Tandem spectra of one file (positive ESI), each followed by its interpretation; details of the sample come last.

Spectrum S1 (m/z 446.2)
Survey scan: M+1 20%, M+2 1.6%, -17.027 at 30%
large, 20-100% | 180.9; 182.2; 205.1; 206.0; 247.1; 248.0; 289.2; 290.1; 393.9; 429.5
Composition C19H28NO11+; not identified further. A better scan would help confirm this. tR 49.3 min. Collision energy 35.

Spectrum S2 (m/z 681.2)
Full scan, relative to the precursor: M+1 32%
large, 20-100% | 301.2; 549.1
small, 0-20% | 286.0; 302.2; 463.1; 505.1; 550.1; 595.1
Best ion formula, uncertain: C30H33O18+. A better scan would help confirm this. tR 49.3 min. Collision energy 35.

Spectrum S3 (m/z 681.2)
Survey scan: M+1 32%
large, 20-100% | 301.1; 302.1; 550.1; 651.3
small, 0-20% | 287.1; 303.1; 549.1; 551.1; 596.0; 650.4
Best ion formula, uncertain: C30H33O18+. A better scan would help confirm this. tR 49.3 min. Collision energy 35.

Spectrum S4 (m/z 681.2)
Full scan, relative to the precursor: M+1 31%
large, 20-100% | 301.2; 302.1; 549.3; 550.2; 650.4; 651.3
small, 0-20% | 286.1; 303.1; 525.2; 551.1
Composition C30H33O18+; not identified further. A better scan would help confirm this. tR 49.3 min. Collision energy 35.

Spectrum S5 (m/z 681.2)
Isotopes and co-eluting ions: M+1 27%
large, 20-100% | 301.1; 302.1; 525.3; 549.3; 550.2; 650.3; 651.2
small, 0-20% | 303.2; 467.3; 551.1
Composition C30H33O18+; not identified further. A better scan would help confirm this. tR 49.4 min. Collision energy 35.

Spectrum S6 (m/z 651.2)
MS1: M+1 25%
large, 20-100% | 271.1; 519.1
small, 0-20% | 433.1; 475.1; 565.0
Composition C29H31O17+; not identified further. A better scan would help confirm this. tR 49.5 min. Collision energy 35.

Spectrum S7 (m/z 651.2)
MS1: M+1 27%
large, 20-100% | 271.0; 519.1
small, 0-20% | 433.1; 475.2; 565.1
Composition C29H31O17+; not identified further. A better scan would help confirm this. tR 49.6 min. Collision energy 35.

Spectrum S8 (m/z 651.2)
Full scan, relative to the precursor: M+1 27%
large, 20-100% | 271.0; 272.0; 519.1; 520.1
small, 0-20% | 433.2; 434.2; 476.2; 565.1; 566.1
Composition C29H31O17+; not identified further. A better scan would help confirm this. tR 49.6 min. Collision energy 35.

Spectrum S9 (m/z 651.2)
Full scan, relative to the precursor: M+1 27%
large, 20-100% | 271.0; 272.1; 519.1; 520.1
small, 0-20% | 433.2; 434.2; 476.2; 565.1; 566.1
Composition C29H31O17+; not identified further. A better scan would help confirm this. tR 49.6 min. Collision energy 35.

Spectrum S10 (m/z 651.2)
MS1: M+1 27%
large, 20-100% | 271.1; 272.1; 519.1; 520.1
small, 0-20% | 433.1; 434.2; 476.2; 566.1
Composition C29H31O17+; not identified further. A better scan would help confirm this. tR 49.6 min. Collision energy 35.

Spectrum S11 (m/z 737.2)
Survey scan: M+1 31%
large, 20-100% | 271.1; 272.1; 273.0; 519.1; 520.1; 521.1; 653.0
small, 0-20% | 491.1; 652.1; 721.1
Best ion formula, uncertain: C32H33O20+. A better scan would help confirm this. tR 49.6 min. Collision energy 35.

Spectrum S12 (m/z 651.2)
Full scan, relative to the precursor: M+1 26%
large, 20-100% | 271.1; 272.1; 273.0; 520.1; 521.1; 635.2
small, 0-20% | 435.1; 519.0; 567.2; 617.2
Composition C29H31O17+; not identified further. A better scan would help confirm this. tR 49.6 min. Collision energy 35.

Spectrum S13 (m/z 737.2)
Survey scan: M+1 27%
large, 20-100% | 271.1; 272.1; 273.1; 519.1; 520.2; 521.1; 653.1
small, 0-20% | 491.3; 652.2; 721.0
Best ion formula, uncertain: C32H33O20+. A better scan would help confirm this. tR 49.7 min. Collision energy 35.

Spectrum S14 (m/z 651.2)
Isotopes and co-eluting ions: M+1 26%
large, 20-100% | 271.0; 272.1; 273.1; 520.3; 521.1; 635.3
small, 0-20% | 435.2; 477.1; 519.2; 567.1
Composition C29H31O17+; not identified further. A better scan would help confirm this. tR 49.7 min. Collision energy 35.

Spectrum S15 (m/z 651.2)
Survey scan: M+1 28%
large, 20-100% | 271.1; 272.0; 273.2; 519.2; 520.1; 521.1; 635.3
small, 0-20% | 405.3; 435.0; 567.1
C29H31O17+; most likely C29H30O17 as [M+H]+. No structure assigned. A better scan would help confirm this. tR 49.7 min. Collision energy 35.

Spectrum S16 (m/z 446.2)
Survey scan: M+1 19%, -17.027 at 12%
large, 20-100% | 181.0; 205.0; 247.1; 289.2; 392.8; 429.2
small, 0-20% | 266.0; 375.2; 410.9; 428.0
Composition C19H28NO11+; not identified further. A better scan would help confirm this. tR 49.7 min. Collision energy 35.

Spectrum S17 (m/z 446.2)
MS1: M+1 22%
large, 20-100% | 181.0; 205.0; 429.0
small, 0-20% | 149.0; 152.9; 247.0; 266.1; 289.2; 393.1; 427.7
Composition C19H28NO11+; not identified further. A better scan would help confirm this. tR 49.8 min. Collision energy 35.

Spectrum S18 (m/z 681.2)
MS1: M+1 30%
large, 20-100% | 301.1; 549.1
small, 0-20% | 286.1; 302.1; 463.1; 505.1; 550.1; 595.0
C30H33O18+; most likely C30H32O18 as [M+H]+. No structure assigned. A better scan would help confirm this. tR 49.8 min. Collision energy 35.

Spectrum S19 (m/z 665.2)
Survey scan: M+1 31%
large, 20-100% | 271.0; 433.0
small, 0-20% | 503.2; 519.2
Best ion formula, uncertain: C31H37O16+. A better scan would help confirm this. tR 49.8 min. Collision energy 35.

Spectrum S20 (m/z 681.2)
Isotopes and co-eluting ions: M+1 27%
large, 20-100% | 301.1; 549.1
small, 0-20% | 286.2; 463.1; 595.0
Composition C30H33O18+; not identified further. A better scan would help confirm this. tR 49.8 min. Collision energy 35.

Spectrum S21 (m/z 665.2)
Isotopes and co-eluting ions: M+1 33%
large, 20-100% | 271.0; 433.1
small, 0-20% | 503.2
Best ion formula, uncertain: C31H37O16+. A better scan would help confirm this. tR 49.8 min. Collision energy 35.

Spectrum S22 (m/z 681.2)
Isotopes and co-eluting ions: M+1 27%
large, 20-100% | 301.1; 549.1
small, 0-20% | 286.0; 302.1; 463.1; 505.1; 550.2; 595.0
Composition C30H33O18+; not identified further. A better scan would help confirm this. tR 49.8 min. Collision energy 35.

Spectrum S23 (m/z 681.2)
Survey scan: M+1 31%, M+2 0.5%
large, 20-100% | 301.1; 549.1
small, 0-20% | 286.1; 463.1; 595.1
C30H33O18+; most likely C30H32O18 as [M+H]+. No structure assigned. A better scan would help confirm this. tR 49.9 min. Collision energy 35.

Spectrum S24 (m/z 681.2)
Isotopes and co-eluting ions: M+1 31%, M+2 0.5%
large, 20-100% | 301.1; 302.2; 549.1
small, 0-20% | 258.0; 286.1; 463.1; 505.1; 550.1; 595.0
Composition C30H33O18+; not identified further. A better scan would help confirm this. tR 49.9 min. Collision energy 35.

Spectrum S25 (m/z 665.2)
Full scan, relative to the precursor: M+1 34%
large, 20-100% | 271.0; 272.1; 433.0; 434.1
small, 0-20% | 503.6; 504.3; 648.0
Best ion formula, uncertain: C31H37O16+. A better scan would help confirm this. tR 49.9 min. Collision energy 35.

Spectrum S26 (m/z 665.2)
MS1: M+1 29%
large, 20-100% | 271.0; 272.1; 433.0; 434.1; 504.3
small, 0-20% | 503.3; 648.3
Best ion formula, uncertain: C31H37O16+. A better scan would help confirm this. tR 49.9 min. Collision energy 35.

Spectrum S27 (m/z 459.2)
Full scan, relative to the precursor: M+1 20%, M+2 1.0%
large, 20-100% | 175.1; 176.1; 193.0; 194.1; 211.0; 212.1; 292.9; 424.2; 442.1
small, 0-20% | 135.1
Best ion formula, uncertain: C22H35O10+. This spectrum alone may not be enough to confirm it. tR 49.9 min. Collision energy 35.

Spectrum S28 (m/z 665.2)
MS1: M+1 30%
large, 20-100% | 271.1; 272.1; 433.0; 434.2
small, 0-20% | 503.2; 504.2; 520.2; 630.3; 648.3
Best ion formula, uncertain: C31H37O16+. A better scan would help confirm this. tR 49.9 min. Collision energy 35.

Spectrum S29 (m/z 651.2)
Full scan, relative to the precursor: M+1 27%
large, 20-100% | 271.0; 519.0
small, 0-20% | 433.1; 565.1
Composition C29H31O17+; not identified further. A better scan would help confirm this. tR 50.1 min. Collision energy 35.

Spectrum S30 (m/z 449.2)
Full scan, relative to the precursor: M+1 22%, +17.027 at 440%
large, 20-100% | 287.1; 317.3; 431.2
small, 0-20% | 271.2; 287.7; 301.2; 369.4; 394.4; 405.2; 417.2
Best ion formula, uncertain: C22H33N4O6+. This spectrum alone may not be enough to confirm it. tR 50.1 min. Collision energy 35.

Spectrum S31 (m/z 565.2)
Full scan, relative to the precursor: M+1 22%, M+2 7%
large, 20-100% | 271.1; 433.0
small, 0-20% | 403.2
Best ion formula, uncertain: C26H29O14+. This spectrum alone may not be enough to confirm it. tR 50.1 min. Collision energy 35.

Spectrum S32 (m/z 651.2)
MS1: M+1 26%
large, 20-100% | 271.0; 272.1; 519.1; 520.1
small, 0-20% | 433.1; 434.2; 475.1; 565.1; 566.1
Composition C29H31O17+; not identified further. A better scan would help confirm this. tR 50.1 min. Collision energy 35.

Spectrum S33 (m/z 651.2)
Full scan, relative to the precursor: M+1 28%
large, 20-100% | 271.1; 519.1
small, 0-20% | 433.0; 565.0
Composition C29H31O17+; not identified further. A better scan would help confirm this. tR 50.2 min. Collision energy 35.

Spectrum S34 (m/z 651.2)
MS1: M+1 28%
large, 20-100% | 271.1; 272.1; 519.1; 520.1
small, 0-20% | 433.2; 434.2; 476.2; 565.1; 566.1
Composition C29H31O17+; not identified further. A better scan would help confirm this. tR 50.2 min. Collision energy 35.

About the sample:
Listed for the study as a whole: Petroselinum crispum, blank sample
MS platform: LTQ-FT (Thermo Fisher Scientific)
This injection: organism: Petroselinum crispum; tissue: shoot; treatment: greenhouse grown, 15N labeled; cultivar: Paramount
Study: LC-MS analysis of parsley
Repository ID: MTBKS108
